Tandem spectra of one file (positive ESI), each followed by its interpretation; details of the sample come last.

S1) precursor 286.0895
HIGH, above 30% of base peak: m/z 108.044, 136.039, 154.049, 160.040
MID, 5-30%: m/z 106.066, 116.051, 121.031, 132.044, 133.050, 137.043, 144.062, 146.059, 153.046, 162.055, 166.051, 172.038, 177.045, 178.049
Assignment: Tentative composition C12H16NO7+. (p = 0.69). RT = 1.5 min.
Assigned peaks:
m/z 106.066 C7H8N+
m/z 108.044 C6H6NO+
m/z 132.044 C8H6NO+
m/z 133.050 C5H9O4+
m/z 136.039 C7H6NO2+
m/z 146.059 C9H8NO+
m/z 154.049 C7H8NO3+
m/z 160.040 C9H6NO2+
m/z 162.055 C9H8NO2+
m/z 178.049 C9H8NO3+

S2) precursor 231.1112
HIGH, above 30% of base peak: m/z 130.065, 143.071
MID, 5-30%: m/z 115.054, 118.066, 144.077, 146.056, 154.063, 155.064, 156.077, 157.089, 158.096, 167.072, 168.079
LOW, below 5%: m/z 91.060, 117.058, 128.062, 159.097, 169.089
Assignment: Composition C13H15N2O2+; not identified further. This scan alone may not settle the call. Some main peaks are unassigned, so the spectrum may be mixed. RT = 3.0 min

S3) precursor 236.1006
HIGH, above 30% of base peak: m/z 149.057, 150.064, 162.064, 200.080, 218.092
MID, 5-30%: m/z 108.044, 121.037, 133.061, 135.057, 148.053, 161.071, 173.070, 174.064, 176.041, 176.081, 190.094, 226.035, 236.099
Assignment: Tentative composition C11H14N3O3+. This spectrum alone may not be enough to confirm it. Some main peaks are unassigned, so the spectrum may be mixed. RT = 2.8 min

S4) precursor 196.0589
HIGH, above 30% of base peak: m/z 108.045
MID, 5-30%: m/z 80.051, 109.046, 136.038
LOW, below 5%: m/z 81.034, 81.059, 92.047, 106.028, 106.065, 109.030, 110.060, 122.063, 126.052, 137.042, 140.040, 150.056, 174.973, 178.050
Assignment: Likely N-Acetyl Mesalazine, CC(=O)Nc1ccc(O)c(C(=O)O)c1 (C9H9NO4, [M+H]+). Class: Benzene and substituted derivatives. (p = 0.83). RT = 1.9 min.
Ranked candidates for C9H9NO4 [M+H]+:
N-Acetyl Mesalazine, CC(=O)Nc1ccc(O)c(C(=O)O)c1: 83%
none of these: 17%
Assigned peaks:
m/z 108.045 C6H6NO+ loss of C3H4O3
m/z 136.038 C7H6NO2+ loss of C2H4O2
m/z 178.050 C9H8NO3+ loss of H2O

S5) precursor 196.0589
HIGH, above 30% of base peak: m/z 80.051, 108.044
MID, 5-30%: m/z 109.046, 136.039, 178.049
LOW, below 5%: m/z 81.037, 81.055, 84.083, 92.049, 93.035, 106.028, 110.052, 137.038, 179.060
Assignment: Likely N-Acetyl Mesalazine, CC(=O)Nc1ccc(O)c(C(=O)O)c1 (C9H9NO4, [M+H]+). Class: Benzene and substituted derivatives. (p = 0.83). RT = 1.4 min.
Ranked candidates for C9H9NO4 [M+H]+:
N-Acetyl Mesalazine, CC(=O)Nc1ccc(O)c(C(=O)O)c1: 83%
none of these: 17%
Assigned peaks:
m/z 92.049 C6H6N+
m/z 108.044 C6H6NO+ loss of C3H4O3
m/z 136.039 C7H6NO2+ loss of C2H4O2
m/z 178.049 C9H8NO3+ loss of H2O

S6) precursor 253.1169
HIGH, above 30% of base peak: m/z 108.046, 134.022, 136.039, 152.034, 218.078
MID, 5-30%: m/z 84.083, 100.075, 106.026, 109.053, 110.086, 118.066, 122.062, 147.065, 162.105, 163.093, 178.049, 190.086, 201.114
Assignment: C12H17N2O4+; most likely C12H16N2O4 as [M+H]+. No structure assigned. (p = 0.82). RT = 2.5 min.
Assigned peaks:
m/z 100.075 C5H10NO+
m/z 136.039 C7H6NO2+
m/z 147.065 C6H11O4+
m/z 152.034 C7H6NO3+
m/z 178.049 C9H8NO3+ loss of C3H9NO
m/z 190.086 C11H12NO2+ loss of CH5NO2

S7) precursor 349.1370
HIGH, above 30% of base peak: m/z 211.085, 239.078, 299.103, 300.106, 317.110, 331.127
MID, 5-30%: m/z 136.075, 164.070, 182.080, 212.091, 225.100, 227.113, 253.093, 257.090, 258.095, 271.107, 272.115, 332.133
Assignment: C17H21N2O6+; most likely C17H20N2O6 as [M+H]+. No structure assigned. (p = 0.85). RT = 3.0 min.
Assigned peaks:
m/z 136.075 C8H10NO+
m/z 164.070 C9H10NO2+
m/z 182.080 C9H12NO3+
m/z 211.085 C13H11N2O+
m/z 225.100 C11H15NO4+•
m/z 239.078 C11H13NO5+•
m/z 253.093 C12H15NO5+•
m/z 271.107 C15H15N2O3+ loss of C2H6O3
m/z 272.115 C15H16N2O3+•
m/z 331.127 C17H19N2O5+ loss of H2O

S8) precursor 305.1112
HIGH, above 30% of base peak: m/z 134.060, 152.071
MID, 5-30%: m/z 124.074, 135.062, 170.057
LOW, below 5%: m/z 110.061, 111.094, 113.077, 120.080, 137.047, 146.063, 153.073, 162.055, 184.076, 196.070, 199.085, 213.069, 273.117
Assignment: C15H17N2O5+; most likely C15H16N2O5 as [M+H]+. No structure assigned. This scan alone may not settle the call. (p = 0.72). RT = 2.7 min.
Assigned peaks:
m/z 134.060 C8H8NO+
m/z 152.071 C8H10NO2+

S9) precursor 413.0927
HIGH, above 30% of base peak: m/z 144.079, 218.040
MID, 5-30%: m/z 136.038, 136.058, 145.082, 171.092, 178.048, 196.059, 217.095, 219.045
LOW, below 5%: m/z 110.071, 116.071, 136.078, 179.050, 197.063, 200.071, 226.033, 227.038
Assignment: Tentative composition C18H18N2NaO8+. Another ion of the same compound would help confirm this. RT = 2.9 min

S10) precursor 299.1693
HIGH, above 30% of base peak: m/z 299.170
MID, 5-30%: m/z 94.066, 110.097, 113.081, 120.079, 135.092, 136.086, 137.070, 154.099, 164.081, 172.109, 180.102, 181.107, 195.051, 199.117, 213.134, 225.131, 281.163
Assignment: Fragments with one fitting formula: 136.086 C7H10N3+. RT = 2.9 min

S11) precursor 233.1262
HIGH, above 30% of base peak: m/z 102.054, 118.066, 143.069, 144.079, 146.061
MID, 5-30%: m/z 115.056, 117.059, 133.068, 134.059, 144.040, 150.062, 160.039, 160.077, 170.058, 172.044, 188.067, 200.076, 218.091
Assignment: Tentative composition C13H17N2O2+. (p = 0.66). RT = 2.8 min.
Assigned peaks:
m/z 102.054 C4H8NO2+
m/z 118.066 C8H8N+
m/z 134.059 C8H8NO+ loss of C5H9NO
m/z 146.061 C9H8NO+ loss of C4H9NO
m/z 160.039 C9H6NO2+ loss of C4H11N

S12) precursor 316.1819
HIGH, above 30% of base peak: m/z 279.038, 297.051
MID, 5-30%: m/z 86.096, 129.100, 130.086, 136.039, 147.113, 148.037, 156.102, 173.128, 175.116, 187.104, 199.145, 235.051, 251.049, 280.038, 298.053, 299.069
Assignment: Fragments with one fitting formula: 173.128 C8H17N2O2+, 86.096 C5H12N+. RT = 2.7 min

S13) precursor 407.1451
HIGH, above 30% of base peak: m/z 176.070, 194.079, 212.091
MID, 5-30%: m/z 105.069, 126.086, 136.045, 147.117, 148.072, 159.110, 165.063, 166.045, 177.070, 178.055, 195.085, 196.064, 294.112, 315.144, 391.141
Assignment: Fragments with one fitting formula: 147.117 C11H15+, 105.069 C8H9+. RT = 1.2 min

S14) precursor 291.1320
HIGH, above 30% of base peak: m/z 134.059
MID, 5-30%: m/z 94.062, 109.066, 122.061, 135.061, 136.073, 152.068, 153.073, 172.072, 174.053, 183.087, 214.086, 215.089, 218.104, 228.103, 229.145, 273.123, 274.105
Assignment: C15H19N2O4+; most likely C15H18N2O4 as [M+H]+. No structure assigned. (p = 0.77). RT = 2.9 min.
Assigned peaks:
m/z 134.059 C8H8NO+
m/z 214.086 C13H12NO2+ loss of C2H7NO2
m/z 218.104 C12H14N2O2+•
m/z 273.123 C15H17N2O3+ loss of H2O

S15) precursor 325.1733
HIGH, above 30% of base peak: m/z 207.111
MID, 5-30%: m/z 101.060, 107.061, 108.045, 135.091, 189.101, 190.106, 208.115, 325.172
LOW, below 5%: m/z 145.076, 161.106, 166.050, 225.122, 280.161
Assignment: Tentative composition C16H25N2O5+. This scan alone may not settle the call. RT = 3.0 min

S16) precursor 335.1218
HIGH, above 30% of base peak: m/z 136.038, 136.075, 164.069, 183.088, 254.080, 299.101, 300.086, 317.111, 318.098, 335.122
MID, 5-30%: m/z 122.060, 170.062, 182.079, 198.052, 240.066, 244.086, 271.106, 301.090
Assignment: Composition C16H19N2O6+; not identified further. (p = 0.97). RT = 3.0 min.
Assigned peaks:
m/z 122.060 C7H8NO+
m/z 136.038 C7H6NO2+
m/z 136.075 C8H10NO+
m/z 164.069 C9H10NO2+
m/z 183.088 C9H13NO3+•
m/z 198.052 C9H10O5+•
m/z 254.080 C15H12NO3+ loss of CH7NO3
m/z 271.106 C15H15N2O3+ loss of CH2O2 + H2O
m/z 299.101 C16H15N2O4+ loss of 2 H2O
m/z 300.086 C16H14NO5+ loss of H2O + NH3
m/z 318.098 C16H16NO6+ loss of NH3
m/z 335.122 precursor

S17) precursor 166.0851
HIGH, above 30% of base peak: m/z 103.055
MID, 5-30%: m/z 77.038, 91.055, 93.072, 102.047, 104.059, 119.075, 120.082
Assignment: Tentative composition C9H12NO2+. This scan alone may not settle the call. RT = 0.9 min

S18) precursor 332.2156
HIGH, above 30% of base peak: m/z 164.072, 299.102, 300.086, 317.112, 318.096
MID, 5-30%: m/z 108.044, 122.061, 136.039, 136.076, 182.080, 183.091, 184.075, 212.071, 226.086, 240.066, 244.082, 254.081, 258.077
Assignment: Composition C15H30N3O5+; not identified further. This scan alone may not settle the call. Some main peaks are unassigned, so the spectrum may be mixed. RT = 3.0 min

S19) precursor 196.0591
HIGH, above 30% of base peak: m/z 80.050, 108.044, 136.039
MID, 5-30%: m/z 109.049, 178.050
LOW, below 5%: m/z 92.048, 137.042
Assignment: Likely N-Acetyl Mesalazine, CC(=O)Nc1ccc(O)c(C(=O)O)c1 (C9H9NO4, [M+H]+). Class: Benzene and substituted derivatives. (p = 0.85). RT = 2.7 min.
Ranked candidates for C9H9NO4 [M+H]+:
N-Acetyl Mesalazine, CC(=O)Nc1ccc(O)c(C(=O)O)c1: 85%
none of these: 15%
Assigned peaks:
m/z 80.050 C5H6N+
m/z 108.044 C6H6NO+ loss of C3H4O3
m/z 136.039 C7H6NO2+ loss of C2H4O2
m/z 178.050 C9H8NO3+ loss of H2O

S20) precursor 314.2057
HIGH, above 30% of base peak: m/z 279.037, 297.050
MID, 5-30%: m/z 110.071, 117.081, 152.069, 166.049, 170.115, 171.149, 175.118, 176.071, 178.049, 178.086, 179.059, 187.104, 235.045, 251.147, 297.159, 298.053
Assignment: Fragments with one fitting formula: 171.149 C9H19N2O+, 110.071 C5H8N3+. RT = 2.7 min

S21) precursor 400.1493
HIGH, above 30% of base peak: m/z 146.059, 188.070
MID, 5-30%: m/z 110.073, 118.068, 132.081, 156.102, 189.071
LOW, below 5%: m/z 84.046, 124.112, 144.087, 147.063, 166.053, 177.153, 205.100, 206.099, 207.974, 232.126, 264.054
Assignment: Fragments with one fitting formula: 156.102 C8H14NO2+, 132.081 C9H10N+. RT = 2.6 min

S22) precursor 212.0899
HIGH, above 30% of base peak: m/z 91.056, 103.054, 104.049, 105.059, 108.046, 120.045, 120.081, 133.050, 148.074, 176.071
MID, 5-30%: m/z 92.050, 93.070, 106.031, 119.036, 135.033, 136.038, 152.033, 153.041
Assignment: Neutral losses: CH2O2 + H2O to 148.074. Fragments with one fitting formula: 133.050 C6H5N4+, 104.049 C7H6N+, 103.054 C8H7+. RT = 1.2 min

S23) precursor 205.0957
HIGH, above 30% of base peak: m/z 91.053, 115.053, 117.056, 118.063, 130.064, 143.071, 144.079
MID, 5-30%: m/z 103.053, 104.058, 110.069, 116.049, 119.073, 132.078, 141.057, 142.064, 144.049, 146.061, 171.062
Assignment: Composition C11H13N2O2+; not identified further. This scan alone may not settle the call. RT = 2.5 min

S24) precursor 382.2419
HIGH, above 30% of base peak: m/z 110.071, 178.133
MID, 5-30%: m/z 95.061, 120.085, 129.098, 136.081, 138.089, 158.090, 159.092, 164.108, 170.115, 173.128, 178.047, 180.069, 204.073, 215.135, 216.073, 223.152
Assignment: Composition C18H32N5O4+; not identified further. This scan alone may not settle the call. (p = 0.95). RT = 3.0 min.
Ranked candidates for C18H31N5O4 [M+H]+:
CC(C)CC(N)C(=O)NC(Cc1cnc[nH]1)C(=O)NC(CC(C)C)C(=O)O: 12%
CC(C)CC(NC(=O)C(CC(C)C)NC(=O)C(N)Cc1cnc[nH]1)C(=O)O: 12%
CCC(C)C(NC(=O)C(N)Cc1cnc[nH]1)C(=O)NC(CC(C)C)C(=O)O: 10%
CCC(C)C(NC(=O)C(NC(=O)C(N)Cc1cnc[nH]1)C(C)CC)C(=O)O: 8%
CCC(C)C(NC(=O)C(Cc1cnc[nH]1)NC(=O)C(N)CC(C)C)C(=O)O: 6%
none of these: 52%
Assigned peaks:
m/z 95.061 C5H7N2+
m/z 110.071 C5H8N3+
m/z 138.089 C6H10N4+•
m/z 173.128 C8H17N2O2+
m/z 178.133 C10H16N3+
m/z 204.073 C5H10N5O4+
m/z 216.073 C6H10N5O4+

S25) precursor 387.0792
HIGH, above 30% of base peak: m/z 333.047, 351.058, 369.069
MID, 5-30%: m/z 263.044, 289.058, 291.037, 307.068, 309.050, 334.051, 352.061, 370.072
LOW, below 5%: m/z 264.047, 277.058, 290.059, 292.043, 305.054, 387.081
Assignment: C18H15N2O8+; most likely C18H14N2O8 as [M+H]+. No structure assigned. RT = 2.8 min

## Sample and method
The study covers: Homo sapiens, Bacteria
MS platform: Orbitrap Fusion
Preparation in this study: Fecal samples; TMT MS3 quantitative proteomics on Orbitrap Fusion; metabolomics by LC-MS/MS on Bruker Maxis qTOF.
Dataset: UC Severity Multiomics MSV000082094
